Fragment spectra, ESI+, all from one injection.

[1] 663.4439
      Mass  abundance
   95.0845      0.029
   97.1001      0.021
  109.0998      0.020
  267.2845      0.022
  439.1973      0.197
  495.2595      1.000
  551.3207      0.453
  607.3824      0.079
Formula candidates: C38H63O9+ (69% of fragment height). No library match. It comes off at 3949 s.

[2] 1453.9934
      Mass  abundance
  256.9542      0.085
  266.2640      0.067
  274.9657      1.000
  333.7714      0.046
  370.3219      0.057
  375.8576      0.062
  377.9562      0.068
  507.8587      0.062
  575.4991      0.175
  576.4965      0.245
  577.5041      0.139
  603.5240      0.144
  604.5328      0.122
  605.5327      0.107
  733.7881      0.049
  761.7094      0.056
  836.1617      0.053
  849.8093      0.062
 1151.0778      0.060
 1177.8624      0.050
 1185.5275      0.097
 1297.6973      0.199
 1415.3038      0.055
Ion formula probably C79H146NaO17P2+. The selected precursor is its M+2 isotope peak. It comes off at 3988 s.

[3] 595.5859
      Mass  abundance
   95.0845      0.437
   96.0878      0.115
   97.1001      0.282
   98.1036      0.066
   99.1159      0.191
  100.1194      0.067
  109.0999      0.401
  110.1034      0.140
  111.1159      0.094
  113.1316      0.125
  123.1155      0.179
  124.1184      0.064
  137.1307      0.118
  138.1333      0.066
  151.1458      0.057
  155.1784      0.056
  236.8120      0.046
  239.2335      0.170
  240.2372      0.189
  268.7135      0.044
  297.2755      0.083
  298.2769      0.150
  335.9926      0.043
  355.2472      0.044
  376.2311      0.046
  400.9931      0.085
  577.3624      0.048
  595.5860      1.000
Fragments with one fitting formula: 113.1316 C8H17+, 99.1159 C7H15+. No confident formula. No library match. It comes off at 4012 s.

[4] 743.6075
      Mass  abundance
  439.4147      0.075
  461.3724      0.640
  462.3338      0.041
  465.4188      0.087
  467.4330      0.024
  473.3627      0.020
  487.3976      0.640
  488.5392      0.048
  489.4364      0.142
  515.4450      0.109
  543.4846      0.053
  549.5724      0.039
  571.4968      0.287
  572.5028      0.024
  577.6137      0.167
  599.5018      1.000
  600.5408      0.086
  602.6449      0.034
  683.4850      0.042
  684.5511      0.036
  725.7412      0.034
Formula candidates: C42H84N2O6P+ (89% of fragment height). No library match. It comes off at 4054 s.

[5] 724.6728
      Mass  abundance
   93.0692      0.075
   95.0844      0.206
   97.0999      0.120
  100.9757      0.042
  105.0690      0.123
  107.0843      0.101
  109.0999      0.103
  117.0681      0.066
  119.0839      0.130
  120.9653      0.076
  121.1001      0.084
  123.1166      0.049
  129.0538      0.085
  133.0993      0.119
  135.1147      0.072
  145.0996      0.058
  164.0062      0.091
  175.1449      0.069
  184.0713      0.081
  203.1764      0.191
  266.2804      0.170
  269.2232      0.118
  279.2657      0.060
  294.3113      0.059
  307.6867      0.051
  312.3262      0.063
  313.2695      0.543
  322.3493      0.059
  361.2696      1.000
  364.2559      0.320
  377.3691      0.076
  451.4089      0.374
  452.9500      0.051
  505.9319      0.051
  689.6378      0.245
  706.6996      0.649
Losses from the precursor: H2O + NH3 to 689.6378. Fragments with one fitting formula: 105.0690 C8H9+, 93.0692 C7H9+. No confident formula. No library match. It comes off at 4076 s.

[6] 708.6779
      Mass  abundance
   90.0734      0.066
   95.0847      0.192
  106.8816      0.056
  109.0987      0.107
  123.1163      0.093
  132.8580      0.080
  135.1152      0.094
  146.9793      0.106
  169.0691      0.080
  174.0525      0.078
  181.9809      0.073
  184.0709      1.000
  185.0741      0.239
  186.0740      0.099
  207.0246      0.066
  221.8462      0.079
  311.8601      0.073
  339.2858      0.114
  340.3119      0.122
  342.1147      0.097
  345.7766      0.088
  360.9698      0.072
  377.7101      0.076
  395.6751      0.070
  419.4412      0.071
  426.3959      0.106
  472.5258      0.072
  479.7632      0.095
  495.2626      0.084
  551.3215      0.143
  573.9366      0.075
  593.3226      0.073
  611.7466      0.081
Fragments with one fitting formula: 123.1163 C9H15+, 95.0847 C7H11+. No confident formula. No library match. It comes off at 4090 s.

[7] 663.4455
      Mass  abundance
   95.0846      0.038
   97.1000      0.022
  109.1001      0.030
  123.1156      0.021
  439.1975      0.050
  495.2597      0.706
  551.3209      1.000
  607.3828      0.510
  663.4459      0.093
Losses from the precursor: C4H8 to 607.3828. Formula candidates: C38H63O9+ (78% of fragment height). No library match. It comes off at 4099 s.

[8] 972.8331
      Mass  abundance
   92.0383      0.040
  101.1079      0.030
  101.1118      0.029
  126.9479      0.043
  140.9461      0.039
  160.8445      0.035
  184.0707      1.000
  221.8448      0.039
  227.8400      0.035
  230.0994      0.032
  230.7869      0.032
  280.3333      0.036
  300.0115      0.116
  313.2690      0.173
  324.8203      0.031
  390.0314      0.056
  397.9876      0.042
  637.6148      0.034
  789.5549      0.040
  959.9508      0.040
Ion formula probably C57H115NO8P+. It comes off at 4125 s.

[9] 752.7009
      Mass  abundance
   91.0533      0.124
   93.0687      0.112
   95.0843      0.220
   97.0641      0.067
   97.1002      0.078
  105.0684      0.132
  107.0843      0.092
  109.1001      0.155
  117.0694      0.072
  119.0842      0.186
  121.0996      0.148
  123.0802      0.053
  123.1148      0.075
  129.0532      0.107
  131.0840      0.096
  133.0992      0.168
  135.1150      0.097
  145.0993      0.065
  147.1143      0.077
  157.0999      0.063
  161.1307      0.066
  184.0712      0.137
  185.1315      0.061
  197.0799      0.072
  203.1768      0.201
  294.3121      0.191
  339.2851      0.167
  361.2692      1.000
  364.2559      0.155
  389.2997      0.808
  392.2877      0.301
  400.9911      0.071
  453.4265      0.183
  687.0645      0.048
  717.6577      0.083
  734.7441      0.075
Fragments with one fitting formula: 117.0694 C9H9+, 91.0533 C7H7+. No confident formula. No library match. It comes off at 4160 s.

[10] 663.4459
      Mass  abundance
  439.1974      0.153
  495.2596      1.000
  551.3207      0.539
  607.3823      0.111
Losses from the precursor: C4H8 to 607.3823. Formula candidates: C38H63O9+ (96% of fragment height). If right, neutral C38H62O9, [M+H]+. Assuming C38H63O9+: peaks explained: 607.3823 C34H55O9+, 551.3207 C30H47O9+, 495.2596 C26H39O9+, 439.1974 C22H31O9+. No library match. It comes off at 4162 s.

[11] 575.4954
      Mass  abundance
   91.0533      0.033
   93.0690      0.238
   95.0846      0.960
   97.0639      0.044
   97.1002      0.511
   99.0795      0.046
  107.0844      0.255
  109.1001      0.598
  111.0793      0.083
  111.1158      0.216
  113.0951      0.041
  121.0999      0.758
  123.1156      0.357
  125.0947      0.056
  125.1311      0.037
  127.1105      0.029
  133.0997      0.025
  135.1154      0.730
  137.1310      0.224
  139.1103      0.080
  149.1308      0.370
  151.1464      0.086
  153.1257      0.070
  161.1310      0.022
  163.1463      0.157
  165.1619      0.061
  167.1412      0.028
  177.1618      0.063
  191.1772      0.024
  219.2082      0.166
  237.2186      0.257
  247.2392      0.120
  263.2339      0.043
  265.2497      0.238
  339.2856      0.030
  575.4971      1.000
Fragments with one fitting formula: 95.0846 C7H11+, 93.0690 C7H9+. No confident formula. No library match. It comes off at 4176 s.

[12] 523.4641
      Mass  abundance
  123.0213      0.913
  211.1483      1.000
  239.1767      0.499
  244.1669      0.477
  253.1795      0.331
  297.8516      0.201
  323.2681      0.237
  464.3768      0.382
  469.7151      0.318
Ion formula probably C33H61O4+. The selected precursor is its M+2 isotope peak. It comes off at 4231 s.

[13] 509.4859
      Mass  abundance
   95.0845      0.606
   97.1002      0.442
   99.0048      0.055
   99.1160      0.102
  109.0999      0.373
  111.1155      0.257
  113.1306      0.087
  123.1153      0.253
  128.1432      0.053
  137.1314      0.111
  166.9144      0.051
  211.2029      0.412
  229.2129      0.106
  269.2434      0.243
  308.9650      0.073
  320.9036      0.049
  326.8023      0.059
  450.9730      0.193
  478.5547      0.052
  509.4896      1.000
Fragments with one fitting formula: 128.1432 C8H18N+, 99.1160 C7H15+. No confident formula. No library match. It comes off at 4250 s.

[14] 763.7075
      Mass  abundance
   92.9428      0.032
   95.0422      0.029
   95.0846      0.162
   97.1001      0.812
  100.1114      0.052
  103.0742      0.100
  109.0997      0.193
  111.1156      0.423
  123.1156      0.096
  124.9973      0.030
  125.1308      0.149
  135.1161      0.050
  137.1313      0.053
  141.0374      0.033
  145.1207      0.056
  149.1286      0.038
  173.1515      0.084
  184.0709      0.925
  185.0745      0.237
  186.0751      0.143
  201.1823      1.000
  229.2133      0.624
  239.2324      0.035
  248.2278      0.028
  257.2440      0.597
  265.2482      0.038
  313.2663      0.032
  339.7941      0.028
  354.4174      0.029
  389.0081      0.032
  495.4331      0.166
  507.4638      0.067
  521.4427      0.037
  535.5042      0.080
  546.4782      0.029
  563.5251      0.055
Fragments with one fitting formula: 135.1161 C10H15+, 100.1114 C6H14N+. No confident formula. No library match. It comes off at 4256 s.

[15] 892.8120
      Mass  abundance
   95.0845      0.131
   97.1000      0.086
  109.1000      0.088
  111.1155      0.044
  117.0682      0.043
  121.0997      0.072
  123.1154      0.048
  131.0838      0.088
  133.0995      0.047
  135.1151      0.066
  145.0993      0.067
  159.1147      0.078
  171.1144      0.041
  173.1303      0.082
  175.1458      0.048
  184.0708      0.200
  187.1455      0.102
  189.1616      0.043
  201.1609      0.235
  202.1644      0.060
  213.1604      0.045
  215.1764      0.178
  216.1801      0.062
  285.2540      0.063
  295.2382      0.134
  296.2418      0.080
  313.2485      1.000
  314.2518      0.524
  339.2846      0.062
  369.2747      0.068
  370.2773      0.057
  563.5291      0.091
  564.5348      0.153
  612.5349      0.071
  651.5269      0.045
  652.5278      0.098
Ion formula probably C59H106NO4+. This ion alone may not settle the call. Some main peaks are unassigned, so the spectrum may be mixed. It comes off at 4295 s.

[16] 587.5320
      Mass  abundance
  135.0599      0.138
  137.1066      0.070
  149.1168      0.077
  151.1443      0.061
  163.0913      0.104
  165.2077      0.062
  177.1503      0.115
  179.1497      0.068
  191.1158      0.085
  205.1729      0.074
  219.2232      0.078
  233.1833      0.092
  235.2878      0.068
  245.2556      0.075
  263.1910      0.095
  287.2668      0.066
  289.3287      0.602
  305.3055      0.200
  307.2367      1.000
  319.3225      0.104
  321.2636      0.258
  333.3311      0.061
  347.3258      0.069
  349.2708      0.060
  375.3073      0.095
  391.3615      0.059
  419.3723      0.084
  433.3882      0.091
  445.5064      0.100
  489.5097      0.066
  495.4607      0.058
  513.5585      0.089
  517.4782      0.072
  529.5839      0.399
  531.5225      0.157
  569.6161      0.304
Fragments with one fitting formula: 149.1168 C7H17O3+, 137.1066 C8H13N2+. No confident formula. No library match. It comes off at 4303 s.

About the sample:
Species: Homo sapiens
MS platform: LTQ Orbitrap Velos
Method: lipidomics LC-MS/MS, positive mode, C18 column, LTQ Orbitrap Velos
Material: cultured lung cells, lipid extract
Treatment: mock infection
Extract: MPLEx chloroform/methanol, organic phase (lipids)
Strain: Calu-3
Time: 24 h
Dataset: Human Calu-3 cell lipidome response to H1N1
